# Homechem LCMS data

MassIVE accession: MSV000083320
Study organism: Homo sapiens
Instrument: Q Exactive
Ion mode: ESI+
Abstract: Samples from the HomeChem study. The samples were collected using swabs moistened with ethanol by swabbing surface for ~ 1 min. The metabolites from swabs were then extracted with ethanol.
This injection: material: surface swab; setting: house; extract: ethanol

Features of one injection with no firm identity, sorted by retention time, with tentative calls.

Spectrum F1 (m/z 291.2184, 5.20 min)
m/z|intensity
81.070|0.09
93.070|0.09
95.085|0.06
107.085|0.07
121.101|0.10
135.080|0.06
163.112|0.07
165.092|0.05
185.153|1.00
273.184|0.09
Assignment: By mass alone: 81.070 C6H9+.

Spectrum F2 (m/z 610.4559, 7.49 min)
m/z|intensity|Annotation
109.101|0.03|
167.107|0.07|C10H15O2+
171.138|0.99|C10H19O2+
183.101|0.05|C10H15O3+
185.154|1.00|C11H21O2+
194.174|0.04|
195.103|0.07|
283.262|0.11|C18H35O2+
284.267|0.06|
295.193|0.05|
Assignment: [M+NH4]+ of C31H60O10; best candidate, uncertain: CCCCCCCCC(=O)OCCOCCOCCOCCOCCOCCOCCOC(=O)CCCCCCC. Class: Glycerolipids. (p = 0.69).
Candidates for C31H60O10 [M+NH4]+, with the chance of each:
- CCCCCCCCC(=O)OCCOCCOCCOCCOCCOCCOCCOC(=O)CCCCCCC (0.69)
- CCCCCCCCC(=O)OCCOCCOCCOCCOCCOCCOCCOC(=O)C(CC)CCCC (0.04)
- something else (0.27)

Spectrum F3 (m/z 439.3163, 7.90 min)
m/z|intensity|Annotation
81.070|0.15|C6H9+
95.085|0.11|C7H11+
109.101|0.09|C8H13+
121.101|0.08|C9H13+
123.116|0.05|C9H15+
133.101|0.04|C10H13+
135.117|0.09|C10H15+
241.225|0.05|
273.843|0.06|
439.316|1.00|precursor
Assignment: Ion formula probably C27H44NaO3+. (p = 0.62).
Candidates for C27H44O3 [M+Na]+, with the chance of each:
- Calcitriol, C=C1C(=CC=C2CCCC3(C)C2CCC3C(C)CCCC(C)(C)O)CC(O)CC1O (0.25)
- Secalciferol, C=C1CCC(O)CC1=CC=C1CCCC2(C)C1CCC2C(C)CCC(O)C(C)(C)O (0.10)
- something else (0.65)

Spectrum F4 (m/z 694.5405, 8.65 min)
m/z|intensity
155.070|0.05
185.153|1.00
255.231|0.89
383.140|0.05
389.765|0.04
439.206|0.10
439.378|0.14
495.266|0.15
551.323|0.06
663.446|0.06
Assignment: Tentative formulas, best first: C44H72NO5+, score 0.57; C37H77NO8P+, score 0.13. Under C44H72NO5+: fragments: 439.378 C27H51O4+, 255.231 C16H31O2+, 185.153 C11H21O2+, 155.070 C8H11O3+.

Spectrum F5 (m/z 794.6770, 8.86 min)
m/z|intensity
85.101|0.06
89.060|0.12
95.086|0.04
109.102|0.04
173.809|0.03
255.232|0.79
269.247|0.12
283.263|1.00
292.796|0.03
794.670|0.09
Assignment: By mass alone: 89.060 C4H9O2+, 85.101 C6H13+.

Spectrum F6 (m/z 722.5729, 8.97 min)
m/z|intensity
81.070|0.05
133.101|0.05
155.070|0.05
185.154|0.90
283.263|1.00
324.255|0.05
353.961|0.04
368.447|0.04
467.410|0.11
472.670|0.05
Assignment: Tentative formulas, best first: C46H76NO5+, score 0.71. Under C46H76NO5+: fragments: 467.410 C29H55O4+, 283.263 C18H35O2+, 185.154 C11H21O2+, 155.070 C8H11O3+, 133.101 C10H13+, 81.070 C6H9+.

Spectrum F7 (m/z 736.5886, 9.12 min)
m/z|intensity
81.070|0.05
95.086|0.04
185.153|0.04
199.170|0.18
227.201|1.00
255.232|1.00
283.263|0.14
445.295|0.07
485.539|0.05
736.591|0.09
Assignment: Tentative formulas, best first: C47H78NO5+, score 0.71. Under C47H78NO5+: main product ions: 445.295 C27H41O5+, 283.263 C18H35O2+, 255.232 C16H31O2+, 227.201 C14H27O2+, 199.170 C12H23O2+, 185.153 C11H21O2+, 95.086 C7H11+, 81.070 C6H9+.

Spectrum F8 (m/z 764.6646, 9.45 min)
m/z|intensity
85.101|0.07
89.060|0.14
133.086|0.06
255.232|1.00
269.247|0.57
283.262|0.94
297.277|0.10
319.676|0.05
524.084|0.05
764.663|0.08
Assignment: By mass alone: 133.086 C6H13O3+, 89.060 C4H9O2+, 85.101 C6H13+.

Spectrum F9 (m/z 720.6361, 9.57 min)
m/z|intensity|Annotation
83.086|0.03|
85.101|0.08|C6H13+
89.060|0.06|
188.183|0.03|
240.832|0.03|
255.232|0.75|C16H31O2+
269.247|0.54|C17H33O2+
283.263|1.00|C18H35O2+
297.277|0.07|C19H37O2+
720.634|0.05|precursor
Assignment: Tentatively CCCCCCCCCCCCCCCC(=O)OCCOCCOCCOCCOCCOCCOCCCCCCCCCCCCC or a related isomer (C41H82O8, [M+NH4]+). (p = 0.65)
